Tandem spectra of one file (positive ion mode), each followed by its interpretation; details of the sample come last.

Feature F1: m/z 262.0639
244.0528	100	C14H11ClNO+ loss of H2O
202.0421	41	C12H9ClN+ (piece *C(c1ccc(Cl)cc1)c1ccccn1)
262.0638	30	precursor
167.0733	15	C12H9N+•
216.0588	9	C13H11ClN+ loss of CH2O2
84.9598	3
Call: Likely 3-(4-chlorophenyl)-3-pyridin-2-ylpropanoic acid, O=C(O)CC(c1ccc(Cl)cc1)c1ccccn1 (C14H12ClNO2, [M+H]+). RT = 141 s.
Candidates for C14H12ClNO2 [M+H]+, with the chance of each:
  0.79 3-(4-chlorophenyl)-3-pyridin-2-ylpropanoic acid, O=C(O)CC(c1ccc(Cl)cc1)c1ccccn1
  0.21 something else

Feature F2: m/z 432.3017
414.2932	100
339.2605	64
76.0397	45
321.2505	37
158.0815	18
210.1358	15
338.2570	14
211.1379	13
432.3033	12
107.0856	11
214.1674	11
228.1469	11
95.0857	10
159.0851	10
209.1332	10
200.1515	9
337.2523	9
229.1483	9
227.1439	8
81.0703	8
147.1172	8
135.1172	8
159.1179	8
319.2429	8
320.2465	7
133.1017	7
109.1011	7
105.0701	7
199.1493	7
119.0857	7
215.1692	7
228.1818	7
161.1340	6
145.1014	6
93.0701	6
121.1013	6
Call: By mass alone: 159.1179 C12H15+, 158.0815 C7H12NO3+, 147.1172 C11H15+, 145.1014 C11H13+, 135.1172 C10H15+, 133.1017 C10H13+, 121.1013 C9H13+, 119.0857 C9H11+, 109.1011 C8H13+, 107.0856 C8H11+, 105.0701 C8H9+, 95.0857 C7H11+, 93.0701 C7H9+, 81.0703 C6H9+, 76.0397 C2H6NO2+. RT = 185 s

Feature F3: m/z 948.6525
412.2855	100	C26H38NO3+
430.2953	67	C26H40NO4+
337.2539	54	C24H33O+
466.3168	39	C26H44NO6+
448.3069	33	C26H42NO5+
319.2443	17
209.1327	14	C16H17+
76.0395	12	C2H6NO2+
91.8806	9
675.2191	9
557.5945	8
309.6673	7
639.2066	7
339.1339	7	C19H19N2O4+
80.0988	7
164.8693	6
76.0439	6
59.0907	6
Call: Tentatively glycocholic acid, CC(CCC(=O)NCC(=O)O)C1CCC2C3C(O)CC4CC(O)CCC4(C)C3CC(O)C12C (C26H43NO6, [2M+NH4]+). This ion alone may not settle the call. RT = 185 s

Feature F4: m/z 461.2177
267.1747	100	C19H23O+
285.1855	96	C19H25O2+
215.1069	39	C14H15O2+
225.1277	25	C16H17O+
197.0968	22	C14H13O+
243.1388	14	C16H19O2+
173.0598	14	C11H9O2+
169.1016	6	C13H13+
85.0286	5	C4H5O2+
141.0187	5	C6H5O4+
140.0463	3
341.6611	3
59.9284	2
Call: C25H33O8+; most likely C25H32O8 as [M+H]+. No structure assigned. RT = 211 s

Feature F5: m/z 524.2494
285.1853	100	C19H25O2+
331.1904	42	C20H27O4+
267.1740	27	C19H23O+
303.1969	9	C19H27O3+
243.1395	8	C16H19O2+
225.1277	7	C16H17O+
157.9716	7	C4NO6+
87.9003	5
Call: C26H38NO10+; most likely C26H34O10 as [M+NH4]+. No structure assigned. RT = 212 s

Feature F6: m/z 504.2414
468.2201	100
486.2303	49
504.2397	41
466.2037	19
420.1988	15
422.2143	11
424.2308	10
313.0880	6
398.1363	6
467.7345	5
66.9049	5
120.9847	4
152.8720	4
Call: Candidate ion formulas, none certain: C18H38N3O13+ 0.43. Precursor loses H2O to 486.2303, 2 H2O to 468.2201. RT = 225 s

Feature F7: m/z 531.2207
355.1886	100	C20H28NaO4+
531.2213	77	precursor
309.1833	44	C19H26NaO2+
485.2160	7	C25H34NaO8+ loss of CH2O2
199.0222	5	C6H8NaO6+
528.4115	3
521.7693	2
84.1043	2
284.7535	2
511.1068	2
163.1237	2
74.9011	2
Call: C26H36NaO10+; most likely C26H36O10 as [M+Na]+. No structure assigned. RT = 238 s

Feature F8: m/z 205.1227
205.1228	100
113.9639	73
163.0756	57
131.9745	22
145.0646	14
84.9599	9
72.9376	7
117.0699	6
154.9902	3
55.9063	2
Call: Ion formula probably C13H17O2+. RT = 239 s

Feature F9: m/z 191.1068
191.1069	100	precursor
149.0600	79	C9H9O2+ loss of C3H6
167.9511	32
131.0496	17	C9H7O+ loss of C3H8O
149.9407	14
131.9558	7
107.0997	7
109.9169	7
Call: Ion formula probably C12H15O2+. This ion alone may not settle the call. RT = 240 s

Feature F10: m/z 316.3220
316.3216	100	precursor
106.0865	28	C4H12NO2+
88.0762	11	C4H10NO+
242.8985	8
311.1526	8
57.0703	7	C4H9+
129.8890	7
Call: Ion formula probably C19H42NO2+. RT = 290 s.
Candidates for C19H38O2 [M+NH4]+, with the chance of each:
  0.30 FA 19:0, CCCCCCCCCCCCCCCCCCC(=O)O
  0.05 Methyl stearate, CCCCCCCCCCCCCCCCCC(=O)OC
  0.65 something else

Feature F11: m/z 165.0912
165.0913	100	precursor
137.0963	32	C9H13O+ loss of CO
109.1014	11	C8H13+ loss of C2O2
113.9638	8
119.0857	7	C9H11+ loss of CH2O2
67.0547	6	C5H7+ loss of C5H6O2
115.9642	6
114.9664	5
72.9375	4
131.9746	4
122.0729	3	C8H10O+•
148.0874	3
107.0606	3
132.9766	3
81.0702	2	C6H9+ loss of C4H4O2
124.0871	2
73.9378	2
90.9479	1
91.9481	1
83.0605	1
116.9718	1
95.0855	1
91.0542	1
133.9747	1
83.0494	1
95.0490	1
Call: C10H13O2+; most likely C10H12O2 as [M+H]+. No structure assigned. RT = 359 s.
Candidates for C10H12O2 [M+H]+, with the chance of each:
  0.36 Duroquinone, CC1=C(C)C(=O)C(C)=C(C)C1=O
  0.64 something else

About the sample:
Source: Homo sapiens
Acquired on: Q Exactive
Study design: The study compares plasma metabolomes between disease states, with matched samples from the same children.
Extract: methanol-water 4:1
Clinical group: Kawasaki disease, acute illness
Method: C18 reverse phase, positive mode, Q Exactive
Material: blood plasma
Study: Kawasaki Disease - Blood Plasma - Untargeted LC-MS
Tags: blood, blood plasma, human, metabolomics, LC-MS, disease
